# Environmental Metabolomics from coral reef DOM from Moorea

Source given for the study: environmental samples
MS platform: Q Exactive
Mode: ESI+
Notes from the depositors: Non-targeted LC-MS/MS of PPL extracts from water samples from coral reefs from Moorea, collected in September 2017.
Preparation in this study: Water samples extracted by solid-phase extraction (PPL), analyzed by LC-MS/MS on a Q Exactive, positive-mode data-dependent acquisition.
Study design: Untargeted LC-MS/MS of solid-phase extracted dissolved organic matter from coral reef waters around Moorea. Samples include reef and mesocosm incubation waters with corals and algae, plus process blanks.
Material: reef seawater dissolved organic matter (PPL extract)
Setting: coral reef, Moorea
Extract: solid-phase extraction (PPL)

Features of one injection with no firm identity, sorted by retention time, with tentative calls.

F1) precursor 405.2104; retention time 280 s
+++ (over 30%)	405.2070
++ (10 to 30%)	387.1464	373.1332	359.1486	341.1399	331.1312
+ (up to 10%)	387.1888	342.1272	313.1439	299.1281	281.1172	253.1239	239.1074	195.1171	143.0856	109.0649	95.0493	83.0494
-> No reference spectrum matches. Formula: undetermined. Small ions: 143.0856 C11H11+, 109.0649 C7H9O+, 95.0493 C6H7O+, 83.0494 C5H7O+.

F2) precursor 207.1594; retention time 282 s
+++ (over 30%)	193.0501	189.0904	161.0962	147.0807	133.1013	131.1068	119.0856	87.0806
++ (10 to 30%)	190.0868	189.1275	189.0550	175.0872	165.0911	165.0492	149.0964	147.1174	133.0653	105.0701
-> Likely formula C10H22O4 ([M+H]+, ion C10H23O4+).

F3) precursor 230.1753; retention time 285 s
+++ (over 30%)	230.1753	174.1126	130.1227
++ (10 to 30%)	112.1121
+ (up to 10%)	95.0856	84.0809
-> [M+H]+ of C12H23NO3, probably Icaridin, CCC(C)OC(=O)N1CCCCC1CCO. Likely class: Piperidines.
Peaks:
  112.1121 C7H14N+
  130.1227 C7H16NO+ from *N1CCCCC1CCO
  174.1126 C8H16NO3+ from *OC(=O)N1CCCCC1CCO
  230.1753 C12H24NO3+ (precursor)
Possible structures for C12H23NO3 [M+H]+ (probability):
  Icaridin, CCC(C)OC(=O)N1CCCCC1CCO, p=81%
  other, p=19%

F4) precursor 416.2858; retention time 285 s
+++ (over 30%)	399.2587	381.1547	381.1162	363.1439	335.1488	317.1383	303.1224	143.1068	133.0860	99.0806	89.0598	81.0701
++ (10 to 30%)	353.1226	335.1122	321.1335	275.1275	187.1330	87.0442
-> Best ion formula, uncertain: C18H42NO9+. Much of the strong signal is not assigned to this ion.

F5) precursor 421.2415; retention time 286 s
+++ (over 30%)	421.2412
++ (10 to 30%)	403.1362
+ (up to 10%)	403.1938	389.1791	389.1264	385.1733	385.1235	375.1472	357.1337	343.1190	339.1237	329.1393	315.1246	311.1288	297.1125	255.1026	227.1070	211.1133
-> Best ion formula, uncertain: C18H38NaO9+. Another ion of the same compound would help confirm this.

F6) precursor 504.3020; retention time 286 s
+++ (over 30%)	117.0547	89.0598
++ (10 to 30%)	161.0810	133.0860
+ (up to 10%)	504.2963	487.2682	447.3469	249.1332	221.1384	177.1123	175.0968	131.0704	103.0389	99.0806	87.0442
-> [M+NH4]+ of C21H42O12, probably COC(=O)COCCOCCOCCOCCOCCOCCOCCOCCOCCO. Likely class: Carboxylic acids and derivatives.
Peaks:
  87.0442 C4H7O2+
  89.0598 C4H9O2+ from *CCOCCO
  117.0547 C5H9O3+
  133.0860 C6H13O3+ from *CCOCCOCCO
  161.0810 C7H13O4+
  177.1123 C8H17O4+ from *CCOCCOCCOCCO
  504.2963 C21H46NO12+ (precursor)
Possible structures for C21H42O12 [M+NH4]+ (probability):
  COC(=O)COCCOCCOCCOCCOCCOCCOCCOCCOCCO, p=78%
  other, p=22%

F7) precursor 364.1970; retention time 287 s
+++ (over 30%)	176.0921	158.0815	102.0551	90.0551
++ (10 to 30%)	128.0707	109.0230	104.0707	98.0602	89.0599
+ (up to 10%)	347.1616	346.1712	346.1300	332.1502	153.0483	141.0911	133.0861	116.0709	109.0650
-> Best ion formula, uncertain: C16H30NO8+.
Peaks:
  89.0599 C4H9O2+
  90.0551 C3H8NO2+
  98.0602 C5H8NO+
  102.0551 C4H8NO2+
  104.0707 C4H10NO2+
  109.0650 C7H9O+
  116.0709 C5H10NO2+
  128.0707 C6H10NO2+
  133.0861 C6H13O3+
  141.0911 C8H13O2+
  158.0815 C7H12NO3+
  176.0921 C7H14NO4+

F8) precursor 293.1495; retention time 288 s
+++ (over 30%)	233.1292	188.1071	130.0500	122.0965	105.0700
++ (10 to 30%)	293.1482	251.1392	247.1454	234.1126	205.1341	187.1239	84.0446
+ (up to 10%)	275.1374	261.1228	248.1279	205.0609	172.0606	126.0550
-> [M+H]+ of C15H20N2O4, probably 2-acetamido-5-oxo-5-(2-phenylethylamino)pentanoic acid, CC(=O)NC(CCC(=O)NCCc1ccccc1)C(=O)O. Likely class: Carboxylic acids and derivatives.
Peaks:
  84.0446 C4H6NO+
  105.0700 C8H9+ from *CCc1ccccc1
  122.0965 C8H12N+ from *NCCc1ccccc1
  126.0550 C6H8NO2+
  130.0500 C5H8NO3+ from *CC(NC(C)=O)C(=O)O
  172.0606 C7H10NO4+ from *C(=O)CCC(NC(C)=O)C(=O)O
  187.1239 C12H15N2+
  188.1071 C12H14NO+
  205.1341 C12H17N2O+
  233.1292 C13H17N2O2+
  234.1126 C13H16NO3+ from *C(CCC(=O)NCCc1ccccc1)C(=O)O
  251.1392 C13H19N2O3+
  293.1482 C15H21N2O4+ (precursor)
Possible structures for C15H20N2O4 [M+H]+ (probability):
  2-acetamido-5-oxo-5-(2-phenylethylamino)pentanoic acid, CC(=O)NC(CCC(=O)NCCc1ccccc1)C(=O)O, p=70%
  other, p=30%
